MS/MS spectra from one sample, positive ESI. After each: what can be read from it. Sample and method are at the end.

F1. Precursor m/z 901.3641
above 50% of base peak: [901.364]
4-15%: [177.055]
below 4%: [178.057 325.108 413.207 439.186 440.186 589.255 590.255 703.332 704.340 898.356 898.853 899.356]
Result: Tentative composition C48H54N4NaO12+. This ion alone may not settle the call. tR 4.9 min.
Peak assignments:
  325.108 C20H13N4O+
  901.364 C48H54N4NaO12+ (precursor)

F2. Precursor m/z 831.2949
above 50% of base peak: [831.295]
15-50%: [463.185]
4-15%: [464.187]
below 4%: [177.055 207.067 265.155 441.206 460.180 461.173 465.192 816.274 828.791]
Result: Tentative composition C41H48N2NaO15+. This ion alone may not settle the call. tR 4.8 min.

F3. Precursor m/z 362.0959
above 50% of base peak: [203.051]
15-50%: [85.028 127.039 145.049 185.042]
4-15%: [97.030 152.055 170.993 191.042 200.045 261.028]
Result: Small ions: 127.039 C6H7O3+, 85.028 C4H5O2+. tR 0.3 min.

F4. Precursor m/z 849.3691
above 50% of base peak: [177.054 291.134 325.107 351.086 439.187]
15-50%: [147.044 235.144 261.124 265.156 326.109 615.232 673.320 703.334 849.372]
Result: Likely formula C47H52N4O11 ([M+H]+, ion C47H53N4O11+). tR 5.2 min.
Peak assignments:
  147.044 C9H7O2+
  235.144 C13H19N2O2+
  261.124 C14H17N2O3+
  265.156 C17H19N3+•
  291.134 C15H19N2O4+
  439.187 C24H27N2O6+
  615.232 C34H35N2O9+
  673.320 C37H45N4O8+
  849.372 C47H53N4O11+ (precursor)

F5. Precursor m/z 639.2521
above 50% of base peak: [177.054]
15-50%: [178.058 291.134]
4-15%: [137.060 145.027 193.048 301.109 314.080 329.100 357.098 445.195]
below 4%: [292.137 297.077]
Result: Small ions: 137.060 C8H9O2+. Ranked ion formulas (unconfirmed): C31H40N2NaO11+ (score 0.35, explains 100%). tR 4.8 min.

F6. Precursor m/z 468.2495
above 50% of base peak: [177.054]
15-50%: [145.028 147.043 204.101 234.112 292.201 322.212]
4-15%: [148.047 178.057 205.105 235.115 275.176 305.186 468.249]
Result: Tentatively COc1cc(C=CC(=O)NCCCCN(CCCN)C(=O)C=Cc2ccc(O)cc2)ccc1O or a related isomer (C26H33N3O5, [M+H]+). Likely class: Cinnamic acids and derivatives. tR 3.9 min.
Peak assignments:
  145.028 C9H5O2+
  147.043 C9H7O2+
  204.101 C12H14NO2+
  234.112 C13H16NO3+
  275.176 C16H23N2O2+
  292.201 C16H26N3O2+
  305.186 C17H25N2O3+
  322.212 C17H28N3O3+
  468.249 C26H34N3O5+ (precursor)
Candidates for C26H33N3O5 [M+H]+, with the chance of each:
  COc1cc(C=CC(=O)NCCCCN(CCCN)C(=O)C=Cc2ccc(O)cc2)ccc1O (0.12)
  COc1cc(C=CC(=O)NCCCCNCCCNC(=O)C=Cc2ccc(O)cc2)ccc1O (0.11)
  COc1cc(C=CC(=O)N(CCCCN)CCCNC(=O)C=Cc2ccc(O)cc2)ccc1O (0.10)
  COc1cc(C=CC(=O)NCCCNCCCCNC(=O)C=Cc2ccc(O)cc2)ccc1O (0.05)
  something else (0.62)

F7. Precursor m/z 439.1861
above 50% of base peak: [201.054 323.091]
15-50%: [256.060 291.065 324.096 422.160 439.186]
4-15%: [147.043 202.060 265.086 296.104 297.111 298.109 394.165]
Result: Likely formula C24H26N2O6 ([M+H]+, ion C24H27N2O6+). tR 3.7 min.
Peak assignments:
  201.054 C12H9O3+
  256.060 C14H10NO4+
  265.086 C17H13O3+
  291.065 C18H11O4+
  297.111 C18H17O4+
  323.091 C19H15O5+
  394.165 C23H24NO5+
  422.160 C24H24NO6+
  439.186 C24H27N2O6+ (precursor)

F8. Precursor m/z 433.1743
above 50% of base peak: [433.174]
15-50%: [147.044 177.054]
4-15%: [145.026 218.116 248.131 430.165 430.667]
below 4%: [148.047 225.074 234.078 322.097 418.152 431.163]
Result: [M+Na]+ of C23H26N2O5; best candidate, uncertain: COc1cc(C=CC(=O)NCCCCNC(=O)C=Cc2ccc(O)cc2)ccc1O. Likely class: Cinnamic acids and derivatives. This ion alone may not settle the call. tR 4.5 min.
Peak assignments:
  145.026 C7H6NaO2+
  147.044 C9H7O2+
  218.116 C13H16NO2+
  248.131 C17H16N2+•
  433.174 C23H26N2NaO5+ (precursor)

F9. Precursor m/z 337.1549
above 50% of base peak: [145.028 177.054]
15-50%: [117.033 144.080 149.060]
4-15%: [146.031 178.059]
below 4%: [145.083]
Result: Likely COc1cc(C=CC(=O)NCCc2c[nH]c3ccccc23)ccc1O (C20H20N2O3, [M+H]+). tR 5.2 min.
Peak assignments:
  117.033 C8H5O+
  144.080 C10H10N+
  145.028 C9H5O2+
  149.060 C9H9O2+
Candidates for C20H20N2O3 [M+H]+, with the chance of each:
  COc1cc(C=CC(=O)NCCc2c[nH]c3ccccc23)ccc1O (0.75)
  something else (0.25)

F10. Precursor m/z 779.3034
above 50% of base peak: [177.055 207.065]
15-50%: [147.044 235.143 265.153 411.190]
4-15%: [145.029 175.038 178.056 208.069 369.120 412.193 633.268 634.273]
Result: Likely formula C40H46N2O14 ([M+H]+, ion C40H47N2O14+). A better scan would help confirm this. tR 4.7 min.
Peak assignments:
  145.029 C9H5O2+
  147.044 C9H7O2+
  175.038 C10H7O3+
  207.065 C11H11O4+
  235.143 C13H19N2O2+
  265.153 C14H21N2O3+
  411.190 C23H27N2O5+
  633.268 C36H41O10+
  634.273 C31H42N2O12+•

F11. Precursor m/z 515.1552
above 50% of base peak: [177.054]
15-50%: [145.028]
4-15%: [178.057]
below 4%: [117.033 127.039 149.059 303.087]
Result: Likely formula C26H26O11 ([M+H]+, ion C26H27O11+). Likely class: Cinnamic acids and derivatives. tR 5.1 min.
Peak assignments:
  145.028 C9H5O2+
Candidates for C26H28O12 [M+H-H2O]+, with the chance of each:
  COc1cc(C=CC(=O)OC2C(O)C(O)C(O)C(OC(=O)C=Cc3ccc(O)c(OC)c3)C2O)ccc1O (0.09)
  COc1cc(C=CC(=O)OC2C(O)C(O)C(OC(=O)C=Cc3ccc(O)c(OC)c3)C(O)C2O)ccc1O (0.06)
  something else (0.85)

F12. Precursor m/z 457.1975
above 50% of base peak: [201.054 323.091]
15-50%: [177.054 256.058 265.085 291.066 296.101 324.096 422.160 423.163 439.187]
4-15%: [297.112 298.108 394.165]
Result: Precursor loses H2O to 439.187, H2O + NH3 to 422.160. tR 3.3 min.

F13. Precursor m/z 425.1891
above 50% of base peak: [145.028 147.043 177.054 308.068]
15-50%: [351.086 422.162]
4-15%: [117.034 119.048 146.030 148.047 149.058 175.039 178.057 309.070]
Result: Unknown. tR 5.2 min.

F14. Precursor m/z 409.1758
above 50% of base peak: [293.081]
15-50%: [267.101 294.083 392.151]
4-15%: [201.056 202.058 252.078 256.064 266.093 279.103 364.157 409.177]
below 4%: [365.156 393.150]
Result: Likely formula C23H24N2O5 ([M+H]+, ion C23H25N2O5+). tR 3.7 min.
Peak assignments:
  266.093 C17H14O3+•
  267.101 C17H15O3+
  293.081 C18H13O4+
  409.177 C23H25N2O5+ (precursor)

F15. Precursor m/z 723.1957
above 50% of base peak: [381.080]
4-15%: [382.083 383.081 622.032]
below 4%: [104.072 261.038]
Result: Ranked ion formulas (unconfirmed): C27H40NaO21+ (score 0.27, explains 80%); C23H40N4O20P+ (score 0.23, explains 85%). tR 0.3 min.

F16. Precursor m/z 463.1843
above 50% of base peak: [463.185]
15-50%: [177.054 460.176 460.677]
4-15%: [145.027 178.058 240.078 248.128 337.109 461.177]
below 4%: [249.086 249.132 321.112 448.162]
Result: Likely Diferuloyl putrescine, COc1cc(C=CC(=O)NCCCCNC(=O)C=Cc2ccc(O)c(OC)c2)ccc1O (C24H28N2O6, [M+Na]+). tR 4.5 min.
Peak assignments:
  145.027 C9H5O2+
  240.078 C16H11NNa+
  248.128 C14H18NO3+
  249.086 C12H13N2O4+
  321.112 C20H17O4+
  337.109 C23H15NO2+•
  463.185 C24H28N2NaO6+ (precursor)
Candidates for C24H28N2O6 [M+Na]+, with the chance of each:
  Diferuloyl putrescine, COc1cc(C=CC(=O)NCCCCNC(=O)C=Cc2ccc(O)c(OC)c2)ccc1O (0.70)
  COc1ccc(C=CC(=O)NCCCCNC(=O)C=Cc2ccc(OC)c(O)c2)cc1O (0.07)
  something else (0.23)

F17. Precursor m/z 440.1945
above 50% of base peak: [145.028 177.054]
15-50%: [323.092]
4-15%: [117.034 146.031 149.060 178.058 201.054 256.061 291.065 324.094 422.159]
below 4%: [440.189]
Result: Reads as metal adduct ion. tR 4.9 min.

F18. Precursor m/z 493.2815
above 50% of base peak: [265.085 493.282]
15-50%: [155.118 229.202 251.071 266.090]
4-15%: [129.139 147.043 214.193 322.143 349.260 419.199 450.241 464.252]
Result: Tentatively O=C1C2c3cc(ccc3OC2c2ccc(O)cc2)C2CC(O)=NCCCN1CCCCNCCCN2 or a related isomer (C28H36N4O4, [M+H]+). tR 3.5 min.
Peak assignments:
  147.043 C9H7O2+
  155.118 C8H15N2O+
  229.202 C11H25N4O+
  251.071 C16H11O3+
  265.085 C17H13O3+
  322.143 C20H20NO3+
  464.252 C27H34N3O4+
  493.282 C28H37N4O4+ (precursor)
Candidates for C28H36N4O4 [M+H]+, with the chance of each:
  O=C1C2c3cc(ccc3OC2c2ccc(O)cc2)C2CC(O)=NCCCN1CCCCNCCCN2 (0.35)
  O=C1CC2NCCCNCCCCN(CCCN1)C(=O)C=Cc1ccc(O)c(c1)Oc1ccc2cc1 (0.12)
  O=C1CC2NCCCNCCCCN(CCCN1)C(=O)C1c3c(cccc32)OC1c1ccc(O)cc1 (0.11)
  O=C1CC2NCCCCNCCCN(CCCN1)C(=O)C1c3cc2ccc3OC1c1ccc(O)cc1 (0.06)
  something else (0.36)

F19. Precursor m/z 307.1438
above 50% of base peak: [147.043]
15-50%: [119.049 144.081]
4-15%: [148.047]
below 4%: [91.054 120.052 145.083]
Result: [M+H]+ of C19H18N2O2; best candidate, uncertain: O=C(C=Cc1ccc(O)cc1)NCCc1c[nH]c2ccccc12. tR 5.1 min.
Peak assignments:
  119.049 C8H7O+
  144.081 C10H10N+
  147.043 C9H7O2+
Candidates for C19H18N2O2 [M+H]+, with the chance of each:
  O=C(C=Cc1ccc(O)cc1)NCCc1c[nH]c2ccccc12 (0.57)
  O=C(C=Cc1ccc(O)cc1)NCCc1cc2ccccc2[nH]1 (0.03)
  something else (0.40)

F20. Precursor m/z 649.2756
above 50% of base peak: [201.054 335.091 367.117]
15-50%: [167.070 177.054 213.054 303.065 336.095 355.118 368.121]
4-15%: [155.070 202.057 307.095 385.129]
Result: Likely formula C35H40N2O10 ([M+H]+, ion C35H41N2O10+). tR 4.9 min.
Peak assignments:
  155.070 C8H11O3+
  167.070 C9H11O3+
  201.054 C12H9O3+
  213.054 C13H9O3+
  303.065 C19H11O4+
  307.095 C19H15O4+
  335.091 C20H15O5+
  355.118 C20H19O6+
  367.117 C21H19O6+
  385.129 C21H21O7+
Candidates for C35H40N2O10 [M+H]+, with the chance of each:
  COc1cc(C=CC(=O)NCCCCNC(=O)C=Cc2cc(OC)c3c(c2)C(CO)C(c2cc(OC)c(O)c(OC)c2)O3)ccc1O (in silico) (0.10)
  something else (0.90)

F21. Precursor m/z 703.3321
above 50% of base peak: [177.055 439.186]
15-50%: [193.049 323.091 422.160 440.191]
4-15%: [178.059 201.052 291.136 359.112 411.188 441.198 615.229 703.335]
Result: Likely formula C38H46N4O9 ([M+H]+, ion C38H47N4O9+). tR 4.1 min.
Peak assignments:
  193.049 C10H9O4+
  291.136 C18H17N3O+•
  422.160 C24H24NO6+
  439.186 C24H27N2O6+
  703.335 C38H47N4O9+ (precursor)

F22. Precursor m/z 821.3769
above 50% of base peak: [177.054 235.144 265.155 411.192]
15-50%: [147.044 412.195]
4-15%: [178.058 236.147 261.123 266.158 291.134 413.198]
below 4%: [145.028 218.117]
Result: Tentative composition C46H53N4O10+. tR 4.5 min.
Peak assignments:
  147.044 C9H7O2+
  235.144 C13H19N2O2+
  261.123 C14H17N2O3+
  265.155 C14H21N2O3+
  291.134 C15H19N2O4+
  411.192 C23H27N2O5+

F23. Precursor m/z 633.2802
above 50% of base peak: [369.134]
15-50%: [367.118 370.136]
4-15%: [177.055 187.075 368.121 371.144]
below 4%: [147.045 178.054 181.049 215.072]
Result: Ranked ion formulas (unconfirmed): C35H41N2O9+ (score 0.10, explains 92%). tR 5.0 min.

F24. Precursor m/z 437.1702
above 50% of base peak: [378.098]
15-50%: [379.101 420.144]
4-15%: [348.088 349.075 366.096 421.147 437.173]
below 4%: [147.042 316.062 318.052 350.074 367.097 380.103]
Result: Precursor loses NH3 to 420.144. Ranked ion formulas (unconfirmed): C24H25N2O6+ (score 0.83, explains 47%). If C24H25N2O6+: fragments: 420.144 C24H22NO6+, 378.098 C21H16NO6+, 366.096 C20H16NO6+. tR 4.2 min.

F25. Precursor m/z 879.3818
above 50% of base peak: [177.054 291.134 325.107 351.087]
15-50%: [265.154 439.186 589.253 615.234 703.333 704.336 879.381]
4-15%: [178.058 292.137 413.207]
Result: Likely formula C48H54N4O12 ([M+H]+, ion C48H55N4O12+). tR 5.2 min.
Peak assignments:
  265.154 C14H21N2O3+
  291.134 C15H19N2O4+
  413.207 C23H29N2O5+
  439.186 C24H27N2O6+
  589.253 C33H37N2O8+
  703.333 C38H47N4O9+
  879.381 C48H55N4O12+ (precursor)
Candidates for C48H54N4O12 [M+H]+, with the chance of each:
  COc1cc(C=CC(=O)NCCCCNC(=O)C=Cc2cc(OC)c3c(c2)C(C(=O)NCCCCNC(=O)C=Cc2ccc(O)c(OC)c2)C(c2ccc(O)c(OC)c2)O3)ccc1O (in silico) (0.12)
  something else (0.88)

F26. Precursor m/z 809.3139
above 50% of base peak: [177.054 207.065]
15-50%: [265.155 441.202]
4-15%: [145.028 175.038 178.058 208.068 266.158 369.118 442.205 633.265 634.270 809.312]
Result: Tentative composition C41H49N2O15+. tR 4.7 min.
Peak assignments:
  145.028 C9H5O2+
  175.038 C10H7O3+
  207.065 C11H11O4+
  265.155 C14H21N2O3+
  369.118 C17H21O9+
  441.202 C24H29N2O6+
  809.312 C41H49N2O15+ (precursor)

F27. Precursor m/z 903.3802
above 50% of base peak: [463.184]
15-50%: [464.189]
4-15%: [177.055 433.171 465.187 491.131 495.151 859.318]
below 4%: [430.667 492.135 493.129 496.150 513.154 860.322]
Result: Likely Diferuloyl putrescine, COc1cc(C=CC(=O)NCCCCNC(=O)C=Cc2ccc(O)c(OC)c2)ccc1O (C24H28N2O6, [2M+Na]+). This ion alone may not settle the call. tR 4.5 min.
Peak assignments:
  859.318 C45H48N4NaO12+

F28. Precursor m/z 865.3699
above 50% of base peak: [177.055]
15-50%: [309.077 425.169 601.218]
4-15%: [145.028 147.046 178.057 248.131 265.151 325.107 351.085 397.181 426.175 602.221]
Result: Likely formula C47H52N4O12 ([M+H]+, ion C47H53N4O12+). tR 4.8 min.
Peak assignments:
  145.028 C9H5O2+
  351.085 C20H15O6+
  397.181 C15H29N2O10+
  425.169 C23H25N2O6+
  601.218 C33H33N2O9+

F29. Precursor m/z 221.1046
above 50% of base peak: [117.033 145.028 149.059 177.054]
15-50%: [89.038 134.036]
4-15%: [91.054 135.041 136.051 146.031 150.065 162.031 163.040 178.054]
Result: Likely calcium adduct ion: CaC6H19N3O3+. tR 4.5 min.

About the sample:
Source given for the study: food metagenome
Mass spectrometer: maXis
Sample metadata: material: corn; extract: ethanol-water (19:1); method: C18 reverse phase UHPLC, maXis Impact HD, ESI positive, LC-MS/MS; food source: plant
Dataset: GFOP - Food - Italy - Italy plate1
Accession: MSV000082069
